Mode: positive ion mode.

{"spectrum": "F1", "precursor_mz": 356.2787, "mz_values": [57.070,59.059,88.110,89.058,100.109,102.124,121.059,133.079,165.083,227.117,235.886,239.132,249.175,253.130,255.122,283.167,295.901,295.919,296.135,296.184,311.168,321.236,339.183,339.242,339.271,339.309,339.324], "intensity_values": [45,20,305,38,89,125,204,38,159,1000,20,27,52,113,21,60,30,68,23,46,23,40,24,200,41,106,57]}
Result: Ion formula probably C20H38NO4+. This scan alone may not settle the call. RT = 16 s

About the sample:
Run type: pooled QC
Data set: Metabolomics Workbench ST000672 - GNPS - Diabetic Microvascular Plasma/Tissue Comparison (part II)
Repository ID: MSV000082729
